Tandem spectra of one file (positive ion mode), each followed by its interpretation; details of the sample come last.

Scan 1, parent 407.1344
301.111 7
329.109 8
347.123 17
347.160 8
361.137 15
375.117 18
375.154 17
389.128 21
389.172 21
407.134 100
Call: Best ion formula, uncertain: C20H23O9+. A better scan would help confirm this. Retention time: 3.6 min.

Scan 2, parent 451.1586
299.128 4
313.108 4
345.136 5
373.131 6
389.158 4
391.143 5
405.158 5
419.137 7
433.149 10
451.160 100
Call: The ion is C22H27O10+. A better scan would help confirm this. Retention time: 4.7 min.

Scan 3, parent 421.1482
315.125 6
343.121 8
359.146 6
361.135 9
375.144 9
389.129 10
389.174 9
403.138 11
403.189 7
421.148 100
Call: The ion is C21H25O9+. A better scan would help confirm this. Retention time: 4.4 min.

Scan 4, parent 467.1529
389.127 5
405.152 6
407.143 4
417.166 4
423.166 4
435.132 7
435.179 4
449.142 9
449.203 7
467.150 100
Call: Precursor loses H2O to 449.142. Formula: undetermined. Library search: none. Retention time: 4.3 min.

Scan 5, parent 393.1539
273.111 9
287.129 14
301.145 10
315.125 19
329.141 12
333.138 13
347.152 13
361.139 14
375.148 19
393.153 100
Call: The ion is C20H25O8+. A better scan would help confirm this. Retention time: 4.7 min.

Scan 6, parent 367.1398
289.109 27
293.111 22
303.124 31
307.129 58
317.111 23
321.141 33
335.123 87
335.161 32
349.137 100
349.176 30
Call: Best ion formula, uncertain: C18H23O8+. A better scan would help confirm this. Retention time: 3.8 min.

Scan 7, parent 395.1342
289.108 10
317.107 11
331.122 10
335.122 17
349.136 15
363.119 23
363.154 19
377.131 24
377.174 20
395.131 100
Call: The ion is C19H23O9+. A better scan would help confirm this. Retention time: 3.7 min.

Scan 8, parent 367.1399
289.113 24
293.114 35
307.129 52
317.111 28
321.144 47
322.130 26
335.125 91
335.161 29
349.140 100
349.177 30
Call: Best ion formula, uncertain: C18H23O8+. A better scan would help confirm this. Retention time: 3.6 min.

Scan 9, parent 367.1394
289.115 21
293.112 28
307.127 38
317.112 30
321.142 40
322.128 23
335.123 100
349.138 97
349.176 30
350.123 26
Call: Best ion formula, uncertain: C18H23O8+. A better scan would help confirm this. Retention time: 3.4 min.

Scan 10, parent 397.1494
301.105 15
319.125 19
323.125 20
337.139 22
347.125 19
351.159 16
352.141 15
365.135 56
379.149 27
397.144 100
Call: Formula: undetermined. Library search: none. Retention time: 4.0 min.

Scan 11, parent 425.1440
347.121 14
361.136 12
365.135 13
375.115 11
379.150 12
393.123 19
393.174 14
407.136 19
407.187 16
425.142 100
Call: Best ion formula, uncertain: C20H25O10+. A better scan would help confirm this. Retention time: 3.9 min.

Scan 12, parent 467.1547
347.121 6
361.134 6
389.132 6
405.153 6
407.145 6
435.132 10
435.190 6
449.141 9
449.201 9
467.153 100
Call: The ion is C22H27O11+. A better scan would help confirm this. Retention time: 4.0 min.

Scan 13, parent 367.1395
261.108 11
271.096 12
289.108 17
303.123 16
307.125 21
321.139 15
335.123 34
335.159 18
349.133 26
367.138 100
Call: Best ion formula, uncertain: C18H23O8+. A better scan would help confirm this. Retention time: 4.1 min.

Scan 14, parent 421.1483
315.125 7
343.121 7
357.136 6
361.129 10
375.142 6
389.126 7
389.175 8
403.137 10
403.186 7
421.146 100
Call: The ion is C21H25O9+. Retention time: 4.6 min.

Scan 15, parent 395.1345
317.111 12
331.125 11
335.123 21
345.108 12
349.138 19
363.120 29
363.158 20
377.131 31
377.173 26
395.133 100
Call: Best ion formula, uncertain: C19H23O9+. A better scan would help confirm this. Retention time: 3.6 min.

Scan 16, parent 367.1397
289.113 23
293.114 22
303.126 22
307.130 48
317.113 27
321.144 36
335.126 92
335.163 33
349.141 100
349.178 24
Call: Best ion formula, uncertain: C18H23O8+. A better scan would help confirm this. Retention time: 3.8 min.

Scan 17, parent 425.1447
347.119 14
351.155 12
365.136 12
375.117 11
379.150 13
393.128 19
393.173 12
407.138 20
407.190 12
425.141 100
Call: Best ion formula, uncertain: C20H25O10+. A better scan would help confirm this. Retention time: 3.9 min.

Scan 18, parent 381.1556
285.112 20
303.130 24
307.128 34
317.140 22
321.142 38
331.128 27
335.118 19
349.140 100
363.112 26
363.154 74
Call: Best ion formula, uncertain: C19H25O8+. A better scan would help confirm this. Retention time: 3.8 min.

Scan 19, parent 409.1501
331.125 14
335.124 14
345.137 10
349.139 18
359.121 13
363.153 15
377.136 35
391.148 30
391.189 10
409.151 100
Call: Formula: undetermined. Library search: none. Retention time: 3.9 min.

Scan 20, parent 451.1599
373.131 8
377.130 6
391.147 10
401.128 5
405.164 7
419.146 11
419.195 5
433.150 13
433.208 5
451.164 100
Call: Formula: undetermined. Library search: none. Retention time: 4.3 min.

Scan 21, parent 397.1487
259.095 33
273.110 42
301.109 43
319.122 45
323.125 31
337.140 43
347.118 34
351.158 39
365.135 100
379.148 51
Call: Formula: undetermined. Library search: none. Retention time: 4.4 min.

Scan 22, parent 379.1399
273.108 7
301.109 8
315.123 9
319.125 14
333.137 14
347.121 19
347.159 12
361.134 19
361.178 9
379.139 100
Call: Best ion formula, uncertain: C19H23O8+. A better scan would help confirm this. Retention time: 3.9 min.

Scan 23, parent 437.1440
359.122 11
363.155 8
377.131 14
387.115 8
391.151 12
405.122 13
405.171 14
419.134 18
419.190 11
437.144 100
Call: Best ion formula, uncertain: C21H25O10+. A better scan would help confirm this. Retention time: 3.8 min.

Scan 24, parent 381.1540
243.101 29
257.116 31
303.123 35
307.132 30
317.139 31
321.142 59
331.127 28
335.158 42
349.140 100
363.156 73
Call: Formula: undetermined. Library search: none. Retention time: 4.1 min.

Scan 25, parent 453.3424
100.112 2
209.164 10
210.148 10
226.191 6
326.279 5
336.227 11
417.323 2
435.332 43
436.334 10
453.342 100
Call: Tentatively O=C1CCCCC(=O)NCCCCCCNC(=O)CCCCC(=O)NCCCCCCN1 (C24H44N4O4, [M+H]+). Likely class: Lactams. Retention time: 4.1 min.
Structure candidates for C24H44N4O4 [M+H]+, most likely first: O=C1CCCCC(=O)NCCCCCCNC(=O)CCCCC(=O)NCCCCCCN1, p=0.64; O=C1CCCCCNC(=O)CCCCCNC(=O)CCCCCNC(=O)CCCCCN1, p=0.08; none of these, p=0.28
Fragment ions: 100.112: C6H14N+; 209.164: C12H21N2O+; 210.148: C12H20NO2+; 226.191: C12H24N3O+; 326.279: C18H36N3O2+; 336.227: C18H30N3O3+; 435.332: C24H43N4O3+ (loss of H2O); 453.342: precursor

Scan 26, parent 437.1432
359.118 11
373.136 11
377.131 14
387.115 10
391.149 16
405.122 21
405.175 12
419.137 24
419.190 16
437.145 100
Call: Best ion formula, uncertain: C21H25O10+. A better scan would help confirm this. Retention time: 3.6 min.

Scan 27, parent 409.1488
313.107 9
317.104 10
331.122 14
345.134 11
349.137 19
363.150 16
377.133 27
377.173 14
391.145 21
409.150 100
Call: Best ion formula, uncertain: C20H25O9+. Retention time: 4.1 min.

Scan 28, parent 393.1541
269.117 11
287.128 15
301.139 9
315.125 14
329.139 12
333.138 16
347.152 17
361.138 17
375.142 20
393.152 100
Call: Best ion formula, uncertain: C20H25O8+. A better scan would help confirm this. Retention time: 4.7 min.

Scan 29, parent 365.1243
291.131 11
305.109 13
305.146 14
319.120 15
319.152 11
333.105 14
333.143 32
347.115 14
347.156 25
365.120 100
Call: Best ion formula, uncertain: C18H21O8+. A better scan would help confirm this. Retention time: 4.0 min.

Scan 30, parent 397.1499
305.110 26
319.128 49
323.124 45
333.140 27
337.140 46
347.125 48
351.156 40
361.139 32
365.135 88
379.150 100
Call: Likely metal adduct ion. Retention time: 3.4 min.

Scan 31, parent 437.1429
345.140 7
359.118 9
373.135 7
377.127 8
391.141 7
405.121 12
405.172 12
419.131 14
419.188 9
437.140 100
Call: The ion is C21H25O10+. A better scan would help confirm this. Retention time: 4.0 min.

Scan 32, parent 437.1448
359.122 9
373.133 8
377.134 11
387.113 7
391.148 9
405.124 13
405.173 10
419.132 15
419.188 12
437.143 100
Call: Best ion formula, uncertain: C21H25O10+. A better scan would help confirm this. Retention time: 3.8 min.

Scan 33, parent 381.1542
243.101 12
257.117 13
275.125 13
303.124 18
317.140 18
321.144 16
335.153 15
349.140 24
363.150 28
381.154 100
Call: The ion is C19H25O8+. A better scan would help confirm this. Retention time: 4.6 min.

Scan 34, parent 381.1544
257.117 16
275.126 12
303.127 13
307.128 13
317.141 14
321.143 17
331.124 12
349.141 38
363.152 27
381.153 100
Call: Likely formula C19H24O8 ([M+H]+, ion C19H25O8+). Retention time: 4.3 min.

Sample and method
Source given for the study: environmental samples
Acquired on: Q Exactive
Study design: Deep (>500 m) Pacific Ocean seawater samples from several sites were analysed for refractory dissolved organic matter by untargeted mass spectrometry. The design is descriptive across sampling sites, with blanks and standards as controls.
Sample metadata: setting: Station M, Pacific, deep water (>500 m); material: deep seawater dissolved organic matter
Study: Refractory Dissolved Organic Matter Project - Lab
Tags: dissolved organic matter
